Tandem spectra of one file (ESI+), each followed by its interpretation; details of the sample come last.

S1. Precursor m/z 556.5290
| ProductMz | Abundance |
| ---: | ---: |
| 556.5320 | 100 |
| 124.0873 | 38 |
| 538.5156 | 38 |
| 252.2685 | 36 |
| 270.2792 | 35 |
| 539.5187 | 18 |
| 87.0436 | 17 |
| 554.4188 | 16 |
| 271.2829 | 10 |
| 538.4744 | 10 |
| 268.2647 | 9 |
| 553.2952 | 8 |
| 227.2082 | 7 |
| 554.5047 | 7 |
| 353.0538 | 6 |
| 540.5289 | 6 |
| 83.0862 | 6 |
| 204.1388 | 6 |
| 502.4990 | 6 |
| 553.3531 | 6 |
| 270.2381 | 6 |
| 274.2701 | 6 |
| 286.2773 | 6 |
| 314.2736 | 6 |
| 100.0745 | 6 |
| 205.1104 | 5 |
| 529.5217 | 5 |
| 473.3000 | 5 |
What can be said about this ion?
Precursor loses 3 H2O to 502.4990. Fragments: 502.4990 C34H64NO+, 270.2792 C17H36NO+, 268.2647 C17H34NO+, 252.2685 C17H34N+, 87.0436 C4H7O2+, 83.0862 C6H11+. Ion formula C34H70NO4+; adduct and structure open. Retention time: 556 s.

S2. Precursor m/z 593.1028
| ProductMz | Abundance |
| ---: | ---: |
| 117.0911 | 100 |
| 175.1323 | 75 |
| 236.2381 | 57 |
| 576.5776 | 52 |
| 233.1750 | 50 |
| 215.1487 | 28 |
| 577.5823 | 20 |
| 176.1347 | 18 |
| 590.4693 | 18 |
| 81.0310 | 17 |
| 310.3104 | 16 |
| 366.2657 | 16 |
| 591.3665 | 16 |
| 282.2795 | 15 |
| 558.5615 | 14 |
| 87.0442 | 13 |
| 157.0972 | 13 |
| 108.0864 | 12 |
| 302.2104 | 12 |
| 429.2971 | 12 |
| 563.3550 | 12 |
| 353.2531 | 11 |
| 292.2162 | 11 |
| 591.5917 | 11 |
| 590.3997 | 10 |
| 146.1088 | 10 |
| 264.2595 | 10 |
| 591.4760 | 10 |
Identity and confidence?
Fragments with one fitting formula: 87.0442 C4H7O2+. No formula scored well. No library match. Retention time: 561 s.

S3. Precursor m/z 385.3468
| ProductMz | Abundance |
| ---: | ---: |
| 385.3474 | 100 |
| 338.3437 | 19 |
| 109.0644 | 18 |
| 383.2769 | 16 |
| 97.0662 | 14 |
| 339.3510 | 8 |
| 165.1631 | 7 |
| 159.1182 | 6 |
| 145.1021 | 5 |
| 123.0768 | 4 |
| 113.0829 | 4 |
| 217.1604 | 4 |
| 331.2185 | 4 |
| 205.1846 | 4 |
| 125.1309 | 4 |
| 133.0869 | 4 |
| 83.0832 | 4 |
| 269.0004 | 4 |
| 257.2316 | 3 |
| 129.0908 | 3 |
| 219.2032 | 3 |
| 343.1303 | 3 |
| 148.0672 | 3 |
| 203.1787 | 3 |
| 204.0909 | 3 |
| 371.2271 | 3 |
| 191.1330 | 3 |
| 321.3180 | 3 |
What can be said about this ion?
Best ion formula, uncertain: C27H45O+. Retention time: 564 s.

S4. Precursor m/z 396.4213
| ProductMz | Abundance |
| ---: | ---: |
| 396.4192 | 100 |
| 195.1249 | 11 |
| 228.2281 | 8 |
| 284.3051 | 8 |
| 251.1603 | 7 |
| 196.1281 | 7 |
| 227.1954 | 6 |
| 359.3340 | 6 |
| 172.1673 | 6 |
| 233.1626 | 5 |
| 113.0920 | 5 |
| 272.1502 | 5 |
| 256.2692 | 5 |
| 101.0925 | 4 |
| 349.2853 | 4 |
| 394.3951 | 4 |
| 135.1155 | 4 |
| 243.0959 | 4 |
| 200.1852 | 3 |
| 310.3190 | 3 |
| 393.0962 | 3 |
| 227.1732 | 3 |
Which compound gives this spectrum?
Best ion formula, uncertain: C26H54NO+. A better scan would help confirm this. Retention time: 564 s.

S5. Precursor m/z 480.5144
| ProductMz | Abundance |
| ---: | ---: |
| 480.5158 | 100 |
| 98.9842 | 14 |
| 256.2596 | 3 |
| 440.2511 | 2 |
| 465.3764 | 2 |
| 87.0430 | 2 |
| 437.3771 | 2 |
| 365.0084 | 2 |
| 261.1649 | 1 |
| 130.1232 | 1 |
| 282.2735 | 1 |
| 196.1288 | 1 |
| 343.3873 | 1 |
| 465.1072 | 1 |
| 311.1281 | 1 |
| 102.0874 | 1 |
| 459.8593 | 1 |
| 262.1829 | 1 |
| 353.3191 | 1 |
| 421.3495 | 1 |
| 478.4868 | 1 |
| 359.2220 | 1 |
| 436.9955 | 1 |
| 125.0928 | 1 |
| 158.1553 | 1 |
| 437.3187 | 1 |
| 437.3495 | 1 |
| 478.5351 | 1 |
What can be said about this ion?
Best ion formula, uncertain: C32H66NO+. A better scan would help confirm this. Retention time: 564 s.

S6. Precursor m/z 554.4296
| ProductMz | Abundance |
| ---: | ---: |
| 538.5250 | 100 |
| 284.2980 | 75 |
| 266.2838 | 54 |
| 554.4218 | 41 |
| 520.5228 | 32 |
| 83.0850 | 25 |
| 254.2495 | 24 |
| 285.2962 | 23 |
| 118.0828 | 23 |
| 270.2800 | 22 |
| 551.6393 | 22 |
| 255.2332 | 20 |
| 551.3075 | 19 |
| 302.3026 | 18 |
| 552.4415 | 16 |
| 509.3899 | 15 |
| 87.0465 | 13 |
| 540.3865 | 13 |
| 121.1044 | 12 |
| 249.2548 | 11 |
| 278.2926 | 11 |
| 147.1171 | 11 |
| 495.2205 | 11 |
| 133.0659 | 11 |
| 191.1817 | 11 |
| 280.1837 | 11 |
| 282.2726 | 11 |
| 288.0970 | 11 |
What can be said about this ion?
Fragments with one fitting formula: 147.1171 C11H15+, 83.0850 C6H11+. No formula scored well. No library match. Retention time: 568 s.

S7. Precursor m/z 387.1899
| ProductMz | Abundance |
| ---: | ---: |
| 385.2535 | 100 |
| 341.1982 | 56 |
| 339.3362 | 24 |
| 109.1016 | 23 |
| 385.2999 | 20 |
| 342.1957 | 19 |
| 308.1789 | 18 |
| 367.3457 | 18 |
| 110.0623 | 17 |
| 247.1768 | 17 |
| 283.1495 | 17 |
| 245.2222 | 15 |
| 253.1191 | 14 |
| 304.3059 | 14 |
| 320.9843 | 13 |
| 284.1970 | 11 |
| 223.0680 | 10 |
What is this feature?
Best ion formula, uncertain: C21H27N2O5+. A better scan would help confirm this. Retention time: 568 s.

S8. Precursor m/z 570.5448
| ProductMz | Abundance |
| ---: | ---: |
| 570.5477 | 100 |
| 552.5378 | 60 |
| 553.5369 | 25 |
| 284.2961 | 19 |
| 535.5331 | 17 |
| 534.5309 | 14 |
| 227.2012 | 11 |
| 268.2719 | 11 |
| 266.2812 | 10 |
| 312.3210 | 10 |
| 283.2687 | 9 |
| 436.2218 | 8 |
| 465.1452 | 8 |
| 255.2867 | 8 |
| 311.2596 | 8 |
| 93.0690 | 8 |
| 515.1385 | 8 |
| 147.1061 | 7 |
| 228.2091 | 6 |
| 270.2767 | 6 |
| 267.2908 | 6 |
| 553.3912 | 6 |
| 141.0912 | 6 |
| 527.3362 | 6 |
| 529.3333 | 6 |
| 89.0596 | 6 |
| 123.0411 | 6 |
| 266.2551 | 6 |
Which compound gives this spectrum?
A weak lead: Cer 35:0;O3, C35H71NO4, [M+H]+. Retention time: 576 s.

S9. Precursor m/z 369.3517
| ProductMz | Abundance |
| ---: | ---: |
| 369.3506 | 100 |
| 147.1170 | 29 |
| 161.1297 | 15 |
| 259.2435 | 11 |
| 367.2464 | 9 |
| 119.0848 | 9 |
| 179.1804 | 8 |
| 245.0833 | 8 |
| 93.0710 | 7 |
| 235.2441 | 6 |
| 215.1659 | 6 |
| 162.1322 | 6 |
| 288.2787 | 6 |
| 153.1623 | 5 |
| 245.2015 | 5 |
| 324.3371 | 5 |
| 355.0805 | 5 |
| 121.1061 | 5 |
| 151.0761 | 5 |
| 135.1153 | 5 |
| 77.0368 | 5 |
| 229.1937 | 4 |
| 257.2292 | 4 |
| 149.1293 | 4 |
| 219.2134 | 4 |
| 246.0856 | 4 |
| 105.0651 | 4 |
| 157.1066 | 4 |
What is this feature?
Best ion formula, uncertain: C27H45+. May be an in-source fragment. Retention time: 577 s.

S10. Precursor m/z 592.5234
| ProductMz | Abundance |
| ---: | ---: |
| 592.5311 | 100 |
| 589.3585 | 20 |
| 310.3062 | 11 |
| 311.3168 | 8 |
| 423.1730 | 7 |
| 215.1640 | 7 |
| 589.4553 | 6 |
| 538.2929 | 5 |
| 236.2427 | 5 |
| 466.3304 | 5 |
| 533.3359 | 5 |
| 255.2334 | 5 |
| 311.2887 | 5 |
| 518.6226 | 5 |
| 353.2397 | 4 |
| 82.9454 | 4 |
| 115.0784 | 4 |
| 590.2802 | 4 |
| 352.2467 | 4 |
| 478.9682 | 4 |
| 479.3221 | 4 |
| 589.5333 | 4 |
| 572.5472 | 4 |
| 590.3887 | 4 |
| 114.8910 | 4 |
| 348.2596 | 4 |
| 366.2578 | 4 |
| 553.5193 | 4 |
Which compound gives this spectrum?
Best ion formula, uncertain: C35H71NNaO4+. This ion alone may not settle the call. Retention time: 579 s.

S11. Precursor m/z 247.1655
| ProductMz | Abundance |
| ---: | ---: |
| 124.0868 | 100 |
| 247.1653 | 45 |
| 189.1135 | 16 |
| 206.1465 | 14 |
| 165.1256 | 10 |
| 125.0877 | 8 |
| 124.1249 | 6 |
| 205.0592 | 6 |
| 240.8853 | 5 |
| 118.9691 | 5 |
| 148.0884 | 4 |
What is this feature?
Best ion formula, uncertain: C12H19N6+. A better scan would help confirm this. Retention time: 579 s.

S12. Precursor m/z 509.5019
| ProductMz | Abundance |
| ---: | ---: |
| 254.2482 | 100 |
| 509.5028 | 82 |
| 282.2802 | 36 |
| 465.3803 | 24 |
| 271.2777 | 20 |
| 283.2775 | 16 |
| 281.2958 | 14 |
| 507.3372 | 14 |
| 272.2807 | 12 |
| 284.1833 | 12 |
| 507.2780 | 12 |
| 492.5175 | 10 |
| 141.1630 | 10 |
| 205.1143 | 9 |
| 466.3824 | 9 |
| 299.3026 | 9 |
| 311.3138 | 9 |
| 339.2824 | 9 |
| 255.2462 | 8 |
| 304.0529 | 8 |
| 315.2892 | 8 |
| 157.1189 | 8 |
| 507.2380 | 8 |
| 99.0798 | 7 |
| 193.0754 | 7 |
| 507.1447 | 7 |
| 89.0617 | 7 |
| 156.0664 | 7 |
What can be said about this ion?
Best ion formula, uncertain: C32H65N2O2+. A better scan would help confirm this. Retention time: 580 s.
Candidates for C32H64N2O2 [M+H]+, with the chance of each: N-[2-(tetradecanoylamino)ethyl]hexadecanamide, CCCCCCCCCCCCCCCC(=O)NCCNC(=O)CCCCCCCCCCCCC (0.09); N-[4-(tetradecanoylamino)butyl]tetradecanamide, CCCCCCCCCCCCCC(=O)NCCCCNC(=O)CCCCCCCCCCCCC (0.03); none of these (0.88)

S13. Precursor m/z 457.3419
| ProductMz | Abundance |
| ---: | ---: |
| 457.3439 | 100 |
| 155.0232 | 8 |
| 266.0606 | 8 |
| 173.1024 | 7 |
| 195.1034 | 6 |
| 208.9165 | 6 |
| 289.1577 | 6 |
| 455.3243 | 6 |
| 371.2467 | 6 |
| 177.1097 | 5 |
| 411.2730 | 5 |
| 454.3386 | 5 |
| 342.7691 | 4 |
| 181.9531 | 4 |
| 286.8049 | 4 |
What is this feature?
Best ion formula, uncertain: C28H45N2O3+. A better scan would help confirm this. Retention time: 581 s.

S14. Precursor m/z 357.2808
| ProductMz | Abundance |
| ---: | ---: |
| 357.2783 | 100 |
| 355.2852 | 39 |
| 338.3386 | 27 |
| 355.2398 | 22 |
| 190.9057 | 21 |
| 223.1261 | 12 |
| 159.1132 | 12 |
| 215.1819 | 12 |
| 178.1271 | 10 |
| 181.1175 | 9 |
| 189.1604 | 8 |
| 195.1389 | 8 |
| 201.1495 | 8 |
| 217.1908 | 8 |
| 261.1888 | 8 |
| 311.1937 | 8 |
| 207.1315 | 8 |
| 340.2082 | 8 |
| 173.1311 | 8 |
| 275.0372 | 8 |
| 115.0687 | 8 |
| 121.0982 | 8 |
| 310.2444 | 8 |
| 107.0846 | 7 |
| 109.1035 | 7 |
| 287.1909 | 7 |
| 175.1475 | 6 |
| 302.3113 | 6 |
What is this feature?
Ion formula C24H37O2+; adduct and structure open. A better scan would help confirm this. Some main peaks are unassigned, so the spectrum may be mixed. Retention time: 583 s.

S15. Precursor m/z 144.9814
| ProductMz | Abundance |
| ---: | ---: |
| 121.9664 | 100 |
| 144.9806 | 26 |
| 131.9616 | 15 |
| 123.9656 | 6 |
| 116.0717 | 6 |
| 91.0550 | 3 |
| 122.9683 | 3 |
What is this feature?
Reads as inorganic or metal-containing ion. Retention time: 590 s.

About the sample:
Source: Homo sapiens
MS platform: maXis
Study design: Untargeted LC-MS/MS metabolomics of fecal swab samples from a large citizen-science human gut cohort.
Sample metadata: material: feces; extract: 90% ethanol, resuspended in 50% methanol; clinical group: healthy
Study: AmericanGut3K dataset
Tags: Fecal
Repository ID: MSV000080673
